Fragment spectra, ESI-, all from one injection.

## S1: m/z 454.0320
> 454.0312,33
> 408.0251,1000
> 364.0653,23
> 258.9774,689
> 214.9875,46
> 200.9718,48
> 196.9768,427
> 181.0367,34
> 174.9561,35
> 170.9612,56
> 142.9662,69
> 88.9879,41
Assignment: Reads as inorganic or metal-containing ion. Energy setting: 20.

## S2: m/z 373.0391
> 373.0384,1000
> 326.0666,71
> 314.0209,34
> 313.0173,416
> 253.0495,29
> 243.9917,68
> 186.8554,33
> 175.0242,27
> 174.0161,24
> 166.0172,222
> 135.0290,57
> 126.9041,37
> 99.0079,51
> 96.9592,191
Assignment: Tentative formulas, best first: C10H17N2O9S2-, score 0.26. Losses from the precursor: C2H4O2 to 313.0173. Energy setting: 25.

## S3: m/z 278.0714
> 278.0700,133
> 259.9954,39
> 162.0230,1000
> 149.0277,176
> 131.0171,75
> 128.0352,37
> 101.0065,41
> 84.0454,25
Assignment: Tentative composition C10H16NO6S-. Energy setting: 15.
Annotated peaks: 101.0065 C4H5OS- (loss of C6H11NO5) | 131.0171 C5H7O2S- (loss of C5H9NO4) | 149.0277 C5H9O3S- (loss of C5H7NO3) | 162.0230 C5H8NO3S- (loss of C5H8O3) | 278.0700 C10H16NO6S- precursor
Possible structures for C10H17NO6S [M-H]- (probability): CC(=O)NC(CSCCC(=O)OCCO)C(=O)O: 16% | not listed: 84%

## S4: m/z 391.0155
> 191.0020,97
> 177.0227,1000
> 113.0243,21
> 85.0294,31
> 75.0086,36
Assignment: Tentative formulas, best first: C17H13O7P2-, score 0.36; C17H11O9S-, score 0.08. Energy setting: 25.

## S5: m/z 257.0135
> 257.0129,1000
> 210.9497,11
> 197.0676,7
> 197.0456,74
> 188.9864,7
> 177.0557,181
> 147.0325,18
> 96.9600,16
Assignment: Ion C10H9O6S-, likely [M-H]- of C10H10O6S; structure open. Energy setting: 15.
Annotated peaks: 96.9600 HO4S- (loss of C10H8O2) | 177.0557 C10H9O3- (loss of SO3) | 188.9864 C6H5O5S- (loss of C4H4O) | 197.0456 C9H9O5- (loss of COS) | 257.0129 C10H9O6S- precursor

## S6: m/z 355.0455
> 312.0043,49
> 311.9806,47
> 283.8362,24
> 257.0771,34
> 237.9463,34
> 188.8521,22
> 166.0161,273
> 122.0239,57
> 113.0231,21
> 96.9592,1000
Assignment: Tentative formulas, best first: C10H15N2O10S-, score 0.08. Energy setting: 20.

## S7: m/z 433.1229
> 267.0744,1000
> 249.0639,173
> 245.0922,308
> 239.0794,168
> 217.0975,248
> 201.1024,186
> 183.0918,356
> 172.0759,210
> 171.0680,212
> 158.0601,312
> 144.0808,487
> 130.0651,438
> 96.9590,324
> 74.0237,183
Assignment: Tentative formulas, best first: C15H21N4O11-, score 0.22; C13H26N2O12P-, score 0.19. Small ions: 74.0237 C2H4NO2-. Energy setting: 50.

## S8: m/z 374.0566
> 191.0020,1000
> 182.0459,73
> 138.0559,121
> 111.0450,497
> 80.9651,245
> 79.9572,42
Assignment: Tentative formulas, best first: C14H16NO9S-, score 0.80. If right, neutral C14H17NO9S, [M-H]-. Assuming C14H16NO9S-: fragment formulas: 191.0020 C6H7O5S-, 182.0459 C8H8NO4-, 138.0559 C7H8NO2-, 111.0450 C6H7O2-, 80.9651 HO3S-. Energy setting: 40.

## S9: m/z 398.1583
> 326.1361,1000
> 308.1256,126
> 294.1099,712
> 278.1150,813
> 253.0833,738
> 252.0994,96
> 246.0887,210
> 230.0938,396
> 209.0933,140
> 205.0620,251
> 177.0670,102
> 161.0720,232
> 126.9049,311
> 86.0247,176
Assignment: Tentative formulas, best first: C17H24N3O8-, score 0.25. Small ions: 86.0247 C3H4NO2-. Energy setting: 40.

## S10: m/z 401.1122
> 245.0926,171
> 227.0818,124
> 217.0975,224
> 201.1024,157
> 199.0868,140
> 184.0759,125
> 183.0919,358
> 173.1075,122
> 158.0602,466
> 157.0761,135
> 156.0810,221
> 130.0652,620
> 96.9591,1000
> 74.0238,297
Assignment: Small ions: 74.0238 C2H4NO2-. Energy setting: 50.

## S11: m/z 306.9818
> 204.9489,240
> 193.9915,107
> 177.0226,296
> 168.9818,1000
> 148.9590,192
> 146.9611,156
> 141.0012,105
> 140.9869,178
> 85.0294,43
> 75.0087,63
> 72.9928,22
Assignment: Tentative formulas, best first: C7H7N4O6S2-, score 0.17. Small ions: 75.0087 C2H3O3-. Energy setting: 30.

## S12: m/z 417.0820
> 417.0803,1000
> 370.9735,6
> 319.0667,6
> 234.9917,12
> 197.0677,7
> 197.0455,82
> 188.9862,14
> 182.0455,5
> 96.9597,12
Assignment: [M-H]- of C20H18O10; best candidate, uncertain: Salvianolic acid D, O=C(O)Cc1c(C=CC(=O)OC(Cc2ccc(O)c(O)c2)C(=O)O)ccc(O)c1O. Energy setting: 10.
Annotated peaks: 197.0455 C9H9O5- | 417.0803 C20H17O10- precursor
Possible structures for C20H18O10 [M-H]- (probability): Salvianolic acid D, O=C(O)Cc1c(C=CC(=O)OC(Cc2ccc(O)c(O)c2)C(=O)O)ccc(O)c1O: 51% | not listed: 49%

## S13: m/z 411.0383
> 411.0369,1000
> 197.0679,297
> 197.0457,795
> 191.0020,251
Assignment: Tentative formulas, best first: C17H15O10S-, score 0.18. Energy setting: 10.

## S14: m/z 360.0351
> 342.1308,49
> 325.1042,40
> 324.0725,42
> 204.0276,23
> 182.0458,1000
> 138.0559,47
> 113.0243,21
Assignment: Tentative formulas, best first: C12H14N3O6S2-, score 0.14. Energy setting: 20.

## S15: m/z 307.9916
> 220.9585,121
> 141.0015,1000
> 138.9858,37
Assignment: Tentative formulas, best first: C9H10NO7S2-, score 0.23. Energy setting: 30.

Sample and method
Organism listed for the study: Homo sapiens
Data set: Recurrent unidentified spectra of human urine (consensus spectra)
